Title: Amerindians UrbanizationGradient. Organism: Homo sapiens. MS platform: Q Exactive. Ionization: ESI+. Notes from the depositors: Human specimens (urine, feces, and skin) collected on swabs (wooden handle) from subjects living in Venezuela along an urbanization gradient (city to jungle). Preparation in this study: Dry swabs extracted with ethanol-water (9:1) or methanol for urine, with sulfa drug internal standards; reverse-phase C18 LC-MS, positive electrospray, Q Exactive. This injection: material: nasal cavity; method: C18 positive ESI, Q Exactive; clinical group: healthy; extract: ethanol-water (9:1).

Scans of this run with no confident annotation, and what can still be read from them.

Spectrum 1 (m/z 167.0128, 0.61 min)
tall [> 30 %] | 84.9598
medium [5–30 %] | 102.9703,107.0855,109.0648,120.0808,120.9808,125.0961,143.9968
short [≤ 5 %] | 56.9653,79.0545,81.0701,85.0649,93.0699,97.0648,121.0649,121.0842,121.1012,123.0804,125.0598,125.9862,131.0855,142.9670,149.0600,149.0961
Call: Likely inorganic or metal-containing ion.

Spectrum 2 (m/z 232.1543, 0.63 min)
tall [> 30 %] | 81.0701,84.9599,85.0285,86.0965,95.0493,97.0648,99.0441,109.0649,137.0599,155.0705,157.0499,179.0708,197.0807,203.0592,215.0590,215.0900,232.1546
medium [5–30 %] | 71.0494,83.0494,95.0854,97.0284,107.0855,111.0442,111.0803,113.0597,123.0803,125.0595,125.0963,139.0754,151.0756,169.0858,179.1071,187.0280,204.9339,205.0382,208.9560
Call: Ion formula C11H22NO4+; adduct and structure open.
Peak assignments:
232.1546 = precursor
179.1071 = C11H15O2+
169.0858 = C9H13O3+
155.0705 = C8H11O3+
151.0756 = C9H11O2+
139.0754 = C8H11O2+
137.0599 = C8H9O2+
125.0595 = C7H9O2+
113.0597 = C6H9O2+
111.0803 = C7H11O+
111.0442 = C6H7O2+
109.0649 = C7H9O+
107.0855 = C8H11+
99.0441 = C5H7O2+
97.0648 = C6H9O+
97.0284 = C5H5O2+
95.0854 = C7H11+
95.0493 = C6H7O+
85.0285 = C4H5O2+
83.0494 = C5H7O+
81.0701 = C6H9+
71.0494 = C4H7O+

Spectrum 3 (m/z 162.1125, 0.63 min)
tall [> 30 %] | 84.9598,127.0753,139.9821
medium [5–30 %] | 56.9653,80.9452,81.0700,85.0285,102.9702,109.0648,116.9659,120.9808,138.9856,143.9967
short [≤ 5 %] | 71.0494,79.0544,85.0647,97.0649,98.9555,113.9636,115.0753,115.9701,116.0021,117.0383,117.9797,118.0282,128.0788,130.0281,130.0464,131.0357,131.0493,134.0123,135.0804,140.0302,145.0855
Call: Likely formula C7H12O3 ([M+NH4]+, ion C7H16NO3+). Some main peaks are unassigned, so the spectrum may be mixed.

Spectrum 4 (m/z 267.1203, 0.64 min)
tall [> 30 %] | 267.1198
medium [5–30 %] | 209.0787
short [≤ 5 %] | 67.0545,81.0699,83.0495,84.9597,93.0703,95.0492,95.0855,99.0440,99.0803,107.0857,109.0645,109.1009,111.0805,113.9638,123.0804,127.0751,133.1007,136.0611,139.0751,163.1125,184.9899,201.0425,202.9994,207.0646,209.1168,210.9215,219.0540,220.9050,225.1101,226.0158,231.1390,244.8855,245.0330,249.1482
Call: Ion formula probably C12H20NaO5+.
Peak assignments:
267.1198 = precursor
225.1101 = C10H18NaO4+
209.1168 = C12H17O3+
209.0787 = C9H14NaO4+
163.1125 = C11H15O+
139.0751 = C8H11O2+
127.0751 = C7H11O2+
111.0805 = C7H11O+
109.1009 = C8H13+
109.0645 = C7H9O+
107.0857 = C8H11+
99.0803 = C6H11O+
99.0440 = C5H7O2+
95.0855 = C7H11+
95.0492 = C6H7O+
93.0703 = C7H9+
83.0495 = C5H7O+
81.0699 = C6H9+
67.0545 = C5H7+

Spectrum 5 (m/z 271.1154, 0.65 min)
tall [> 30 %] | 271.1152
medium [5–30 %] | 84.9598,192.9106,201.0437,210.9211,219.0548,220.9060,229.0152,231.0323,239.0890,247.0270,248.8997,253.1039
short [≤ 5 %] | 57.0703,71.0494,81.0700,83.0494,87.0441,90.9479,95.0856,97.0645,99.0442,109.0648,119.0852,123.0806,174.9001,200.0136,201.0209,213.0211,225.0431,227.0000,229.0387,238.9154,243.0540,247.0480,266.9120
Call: Likely formula C11H20O6 ([M+Na]+, ion C11H20NaO6+).

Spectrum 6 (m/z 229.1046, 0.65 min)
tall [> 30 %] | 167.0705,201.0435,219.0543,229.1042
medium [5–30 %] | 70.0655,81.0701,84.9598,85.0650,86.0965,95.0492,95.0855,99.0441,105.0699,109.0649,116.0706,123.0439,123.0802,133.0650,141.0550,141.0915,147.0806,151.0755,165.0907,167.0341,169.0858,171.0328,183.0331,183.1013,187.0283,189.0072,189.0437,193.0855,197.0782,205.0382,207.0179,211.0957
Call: Precursor loses CH4O to 197.0782. Fragments with one fitting formula: 105.0699 C8H9+, 86.0965 C5H12N+, 85.0650 C5H9O+, 70.0655 C4H8N+.

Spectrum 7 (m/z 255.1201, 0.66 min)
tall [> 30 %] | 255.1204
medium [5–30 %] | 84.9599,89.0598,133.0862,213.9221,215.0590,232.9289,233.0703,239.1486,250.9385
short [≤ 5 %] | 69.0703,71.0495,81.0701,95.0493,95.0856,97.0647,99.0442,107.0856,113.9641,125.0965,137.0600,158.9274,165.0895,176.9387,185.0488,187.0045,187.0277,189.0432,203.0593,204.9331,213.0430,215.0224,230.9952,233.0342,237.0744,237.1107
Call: Likely formula C11H20O5 ([M+Na]+, ion C11H20NaO5+).

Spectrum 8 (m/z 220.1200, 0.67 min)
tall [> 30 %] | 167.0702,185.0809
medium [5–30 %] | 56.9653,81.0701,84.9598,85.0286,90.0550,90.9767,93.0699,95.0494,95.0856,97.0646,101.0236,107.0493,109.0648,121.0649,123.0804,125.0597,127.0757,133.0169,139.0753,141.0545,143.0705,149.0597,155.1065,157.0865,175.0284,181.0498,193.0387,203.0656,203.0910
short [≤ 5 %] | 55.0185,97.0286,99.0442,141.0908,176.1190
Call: Fragments with one fitting formula: 157.0865 C8H13O3+, 127.0757 C7H11O2+, 101.0236 C4H5O3+, 95.0856 C7H11+, 90.0550 C3H8NO2+, 85.0286 C4H5O2+, 81.0701 C6H9+.

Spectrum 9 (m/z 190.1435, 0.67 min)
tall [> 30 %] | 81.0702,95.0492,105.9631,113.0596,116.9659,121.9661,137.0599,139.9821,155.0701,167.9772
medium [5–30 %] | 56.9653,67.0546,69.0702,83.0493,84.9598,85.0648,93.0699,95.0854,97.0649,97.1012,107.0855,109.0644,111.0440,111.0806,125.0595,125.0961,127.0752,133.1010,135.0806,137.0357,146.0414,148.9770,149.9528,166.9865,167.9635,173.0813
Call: Ion formula C9H20NO3+; adduct and structure open. This scan alone may not settle the call. Some main peaks are unassigned, so the spectrum may be mixed.

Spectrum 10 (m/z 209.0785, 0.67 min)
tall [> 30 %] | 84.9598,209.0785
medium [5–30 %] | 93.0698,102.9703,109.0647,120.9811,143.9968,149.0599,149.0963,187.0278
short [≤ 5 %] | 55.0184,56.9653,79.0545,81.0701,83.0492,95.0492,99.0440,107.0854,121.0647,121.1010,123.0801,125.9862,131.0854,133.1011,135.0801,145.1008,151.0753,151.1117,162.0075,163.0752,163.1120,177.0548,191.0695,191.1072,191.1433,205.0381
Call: Ion formula C9H14NaO4+; adduct and structure open. This ion alone may not settle the call.

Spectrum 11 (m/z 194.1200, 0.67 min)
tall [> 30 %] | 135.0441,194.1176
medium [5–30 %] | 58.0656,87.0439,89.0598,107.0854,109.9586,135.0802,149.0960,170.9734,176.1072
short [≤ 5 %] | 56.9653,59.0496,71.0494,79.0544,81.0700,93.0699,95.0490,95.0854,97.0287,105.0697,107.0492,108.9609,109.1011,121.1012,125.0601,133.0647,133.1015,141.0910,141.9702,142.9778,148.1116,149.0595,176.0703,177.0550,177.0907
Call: Likely formula C11H15NO2 ([M+H]+, ion C11H16NO2+).
Peak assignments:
194.1176 = precursor
177.0907 = C11H13O2+
176.1072 = C11H14NO+
149.0960 = C10H13O+
149.0595 = C9H9O2+
148.1116 = C10H14N+
141.0910 = C8H13O2+
135.0441 = C8H7O2+
133.0647 = C9H9O+
125.0601 = C7H9O2+
109.1011 = C8H13+
107.0854 = C8H11+
107.0492 = C7H7O+
105.0697 = C8H9+
97.0287 = C5H5O2+
95.0854 = C7H11+
95.0490 = C6H7O+
93.0699 = C7H9+
87.0439 = C4H7O2+
81.0700 = C6H9+
79.0544 = C6H7+
71.0494 = C4H7O+
59.0496 = C3H7O+
58.0656 = C3H8N+

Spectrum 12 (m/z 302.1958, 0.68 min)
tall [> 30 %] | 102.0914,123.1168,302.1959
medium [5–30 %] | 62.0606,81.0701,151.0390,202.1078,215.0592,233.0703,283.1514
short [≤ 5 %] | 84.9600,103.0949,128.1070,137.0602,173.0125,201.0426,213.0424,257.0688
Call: Tentatively CC1(C)CC(OC(=O)CCC(=O)O)CC(C)(C)N1CCO (C15H27NO5, [M+H]+).
Candidates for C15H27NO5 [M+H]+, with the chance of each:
0.61 CC1(C)CC(OC(=O)CCC(=O)O)CC(C)(C)N1CCO
0.05 CC1(C)CC(O)CC(C)(C)N1CCOC(=O)CCC(=O)O
0.04 CCON1C(C)(C)CC(OC(=O)CCC(=O)O)CC1(C)C
0.03 CC(O)N1C(C)(C)CC(OC(=O)CCC(=O)O)CC1(C)C
0.27 something else
Peak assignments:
302.1959 = precursor
202.1078 = C9H16NO4+
151.0390 = C8H7O3+
123.1168 = C9H15+
102.0914 = C5H12NO+
81.0701 = C6H9+
62.0606 = C2H8NO+

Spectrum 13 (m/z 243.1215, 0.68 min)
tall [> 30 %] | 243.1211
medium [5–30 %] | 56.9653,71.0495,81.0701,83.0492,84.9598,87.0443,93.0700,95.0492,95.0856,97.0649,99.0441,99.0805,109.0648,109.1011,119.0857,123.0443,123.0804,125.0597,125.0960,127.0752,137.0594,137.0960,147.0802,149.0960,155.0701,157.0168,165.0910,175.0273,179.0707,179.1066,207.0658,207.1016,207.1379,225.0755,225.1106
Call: Ion formula probably C12H19O5+. This scan alone may not settle the call.
Peak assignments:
243.1211 = precursor
207.1016 = C12H15O3+
179.1066 = C11H15O2+
179.0707 = C10H11O3+
165.0910 = C10H13O2+
155.0701 = C8H11O3+
149.0960 = C10H13O+
147.0802 = C10H11O+
137.0960 = C9H13O+
137.0594 = C8H9O2+
127.0752 = C7H11O2+
125.0597 = C7H9O2+
123.0443 = C7H7O2+
119.0857 = C9H11+
109.1011 = C8H13+
109.0648 = C7H9O+
99.0805 = C6H11O+
99.0441 = C5H7O2+
97.0649 = C6H9O+
95.0856 = C7H11+
95.0492 = C6H7O+
93.0700 = C7H9+
87.0443 = C4H7O2+
83.0492 = C5H7O+
81.0701 = C6H9+
71.0495 = C4H7O+

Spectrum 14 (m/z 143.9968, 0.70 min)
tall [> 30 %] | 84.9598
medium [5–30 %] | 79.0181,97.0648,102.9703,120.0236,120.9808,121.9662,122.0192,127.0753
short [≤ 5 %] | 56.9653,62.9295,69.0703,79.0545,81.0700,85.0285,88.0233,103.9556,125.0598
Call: Likely inorganic or metal-containing ion.

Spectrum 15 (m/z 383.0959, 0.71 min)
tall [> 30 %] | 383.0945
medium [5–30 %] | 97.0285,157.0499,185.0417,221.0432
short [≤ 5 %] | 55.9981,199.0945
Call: Ion formula probably C15H20NaO10+.
Peak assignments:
383.0945 = precursor
221.0432 = C9H10NaO5+
199.0945 = C8H16NaO4+
185.0417 = C6H10NaO5+
157.0499 = C7H9O4+
97.0285 = C5H5O2+

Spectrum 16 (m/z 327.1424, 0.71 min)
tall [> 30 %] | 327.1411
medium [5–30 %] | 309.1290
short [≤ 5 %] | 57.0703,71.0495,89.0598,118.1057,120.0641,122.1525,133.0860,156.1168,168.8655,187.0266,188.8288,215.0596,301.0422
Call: Ion formula probably C14H24NaO7+. The call may need more than this one scan.
